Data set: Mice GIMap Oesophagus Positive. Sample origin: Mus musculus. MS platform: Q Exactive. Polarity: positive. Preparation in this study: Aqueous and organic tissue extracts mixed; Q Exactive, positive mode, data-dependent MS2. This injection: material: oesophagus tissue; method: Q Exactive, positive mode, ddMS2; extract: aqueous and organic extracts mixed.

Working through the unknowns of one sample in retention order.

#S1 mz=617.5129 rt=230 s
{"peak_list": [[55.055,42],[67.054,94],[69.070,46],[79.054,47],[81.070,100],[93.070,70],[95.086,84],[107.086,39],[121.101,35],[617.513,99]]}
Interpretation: Ion formula probably C39H69O5+.
Annotated peaks: 55.055: C4H7+ | 67.054: C5H7+ | 69.070: C5H9+ | 79.054: C6H7+ | 81.070: C6H9+ | 93.070: C7H9+ | 95.086: C7H11+ | 107.086: C8H11+ | 121.101: C9H13+ | 617.513: C39H69O5+ precursor

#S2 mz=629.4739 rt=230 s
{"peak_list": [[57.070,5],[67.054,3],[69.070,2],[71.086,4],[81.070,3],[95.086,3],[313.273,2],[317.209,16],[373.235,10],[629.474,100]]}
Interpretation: Ion formula probably C37H66NaO6+.
Annotated peaks: 57.070: C4H9+ | 67.054: C5H7+ | 69.070: C5H9+ | 71.086: C5H11+ | 81.070: C6H9+ | 95.086: C7H11+ | 313.273: C19H37O3+ | 317.209: C18H30NaO3+ | 373.235: C21H34NaO4+ | 629.474: C37H66NaO6+ precursor

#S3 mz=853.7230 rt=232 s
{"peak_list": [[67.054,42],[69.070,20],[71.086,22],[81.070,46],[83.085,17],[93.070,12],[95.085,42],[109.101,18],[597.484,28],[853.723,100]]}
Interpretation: Fragments with one fitting formula: 109.101 C8H13+, 95.085 C7H11+, 93.070 C7H9+, 83.085 C6H11+, 81.070 C6H9+, 71.086 C5H11+, 69.070 C5H9+, 67.054 C5H7+. No confident formula. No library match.

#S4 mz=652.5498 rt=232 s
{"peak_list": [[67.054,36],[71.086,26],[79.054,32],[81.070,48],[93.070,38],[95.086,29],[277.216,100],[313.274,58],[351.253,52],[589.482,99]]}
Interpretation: Ion formula probably C39H74NO6+.
Annotated peaks: 67.054: C5H7+ | 71.086: C5H11+ | 79.054: C6H7+ | 81.070: C6H9+ | 93.070: C7H9+ | 95.086: C7H11+ | 277.216: C18H29O2+ | 313.274: C19H37O3+ | 351.253: C21H35O4+ | 589.482: C37H65O5+ loss of C2H9NO

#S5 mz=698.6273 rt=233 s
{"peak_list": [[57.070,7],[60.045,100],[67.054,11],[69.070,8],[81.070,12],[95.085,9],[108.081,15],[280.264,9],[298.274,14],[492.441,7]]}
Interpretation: Ion formula probably C42H84NO6+.
Annotated peaks: 57.070: C4H9+ | 60.045: C2H6NO+ | 67.054: C5H7+ | 69.070: C5H9+ | 81.070: C6H9+ | 95.085: C7H11+ | 108.081: C7H10N+ | 280.264: C18H34NO+ | 298.274: C18H36NO2+

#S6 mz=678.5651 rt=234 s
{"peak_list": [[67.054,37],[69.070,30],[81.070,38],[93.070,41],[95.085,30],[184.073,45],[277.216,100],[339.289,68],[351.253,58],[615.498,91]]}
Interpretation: Tentative formulas, best first: C41H76NO6+, score 0.82. If C41H76NO6+: main product ions: 615.498 C39H67O5+, 351.253 C21H35O4+, 339.289 C21H39O3+, 277.216 C18H29O2+, 95.085 C7H11+, 93.070 C7H9+, 81.070 C6H9+, 69.070 C5H9+, 67.054 C5H7+. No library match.

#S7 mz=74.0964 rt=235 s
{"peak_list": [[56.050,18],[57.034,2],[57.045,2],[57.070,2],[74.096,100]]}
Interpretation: Ion formula probably C4H12N+. May be an in-source fragment.

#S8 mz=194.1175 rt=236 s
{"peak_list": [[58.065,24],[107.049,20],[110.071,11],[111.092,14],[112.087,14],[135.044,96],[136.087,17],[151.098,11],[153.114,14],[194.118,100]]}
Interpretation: C11H16NO2+; most likely C11H15NO2 as [M+H]+. No structure assigned.
Annotated peaks: 58.065: C3H8N+ loss of C8H8O2 | 107.049: C7H7O+ loss of C4H9NO | 135.044: C8H7O2+ loss of C3H9N | 194.118: C11H16NO2+ precursor

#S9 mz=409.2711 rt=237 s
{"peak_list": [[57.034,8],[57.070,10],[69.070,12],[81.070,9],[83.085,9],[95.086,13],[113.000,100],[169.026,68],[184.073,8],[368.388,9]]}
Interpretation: C20H42O6P+; most likely C20H41O6P as [M+H]+. No structure assigned.
Ranked candidates for C20H41O6P [M+H]+: 19% CCCCCCCCCCCCCCCC1OCC(COP(=O)(O)OC)O1 (in silico) | 81% other
Annotated peaks: 57.034: C3H5O+ | 57.070: C4H9+ | 69.070: C5H9+ | 81.070: C6H9+ | 83.085: C6H11+ | 95.086: C7H11+ | 113.000: CH6O4P+ | 169.026: C4H10O5P+

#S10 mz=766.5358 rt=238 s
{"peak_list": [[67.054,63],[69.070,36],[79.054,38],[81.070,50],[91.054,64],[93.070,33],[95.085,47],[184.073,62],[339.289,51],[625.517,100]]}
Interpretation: Composition C43H77NO8P+; not identified further.
Annotated peaks: 67.054: C5H7+ | 69.070: C5H9+ | 79.054: C6H7+ | 81.070: C6H9+ | 91.054: C7H7+ | 93.070: C7H9+ | 95.085: C7H11+ | 184.073: C5H15NO4P+ | 339.289: C21H39O3+

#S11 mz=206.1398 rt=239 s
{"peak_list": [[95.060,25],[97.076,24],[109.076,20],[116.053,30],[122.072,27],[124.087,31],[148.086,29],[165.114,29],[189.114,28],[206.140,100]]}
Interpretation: Ion formula probably C10H16N5+.
Annotated peaks: 95.060: C5H7N2+ loss of C5H9N3 | 97.076: C5H9N2+ loss of C5H7N3 | 109.076: C6H9N2+ loss of C4H7N3 | 122.072: C6H8N3+ loss of C4H8N2 | 124.087: C6H10N3+ loss of C4H6N2 | 148.086: C8H10N3+ loss of C2H6N2 | 165.114: C8H13N4+ loss of C2H3N | 189.114: C10H13N4+ loss of NH3 | 206.140: C10H16N5+ precursor

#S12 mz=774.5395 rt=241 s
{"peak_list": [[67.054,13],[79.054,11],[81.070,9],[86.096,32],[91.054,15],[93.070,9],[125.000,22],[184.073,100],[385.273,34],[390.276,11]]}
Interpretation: Ion formula probably C45H77NO7P+. A better scan would help confirm this.
Annotated peaks: 67.054: C5H7+ | 79.054: C6H7+ | 81.070: C6H9+ | 86.096: C5H12N+ | 91.054: C7H7+ | 93.070: C7H9+ | 125.000: C2H6O4P+ | 184.073: C5H15NO4P+ | 385.273: C25H37O3+ | 390.276: C20H41NO4P+

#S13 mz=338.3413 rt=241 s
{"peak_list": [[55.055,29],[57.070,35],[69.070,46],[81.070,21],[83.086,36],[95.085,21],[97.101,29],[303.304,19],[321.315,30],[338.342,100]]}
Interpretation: C22H44NO+; most likely C22H43NO as [M+H]+. No structure assigned. Class: Fatty Acyls.
Annotated peaks: 55.055: C4H7+ | 57.070: C4H9+ | 69.070: C5H9+ | 81.070: C6H9+ | 83.086: C6H11+ | 95.085: C7H11+ | 97.101: C7H13+ | 303.304: C22H39+ loss of H2O + NH3 | 321.315: C22H41O+ loss of NH3 | 338.342: C22H44NO+ precursor

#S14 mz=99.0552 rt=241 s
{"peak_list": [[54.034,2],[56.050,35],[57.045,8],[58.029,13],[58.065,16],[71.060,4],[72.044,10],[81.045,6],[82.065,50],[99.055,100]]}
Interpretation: C4H7N2O+; most likely C4H6N2O as [M+H]+. No structure assigned.
Annotated peaks: 54.034: C3H4N+ loss of CH3NO | 56.050: C3H6N+ loss of HNCO | 57.045: C2H5N2+ loss of C2H2O | 58.029: C2H4NO+ loss of C2H3N | 71.060: C3H7N2+ loss of CO | 72.044: C3H6NO+ loss of HCN | 81.045: C4H5N2+ loss of H2O | 99.055: C4H7N2O+ precursor

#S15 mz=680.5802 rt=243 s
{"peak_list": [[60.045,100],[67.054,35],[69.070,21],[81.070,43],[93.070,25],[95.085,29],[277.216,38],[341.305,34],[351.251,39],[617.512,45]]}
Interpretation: Fragments with one fitting formula: 95.085 C7H11+, 93.070 C7H9+, 81.070 C6H9+, 69.070 C5H9+, 67.054 C5H7+, 60.045 C2H6NO+. No confident formula. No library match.
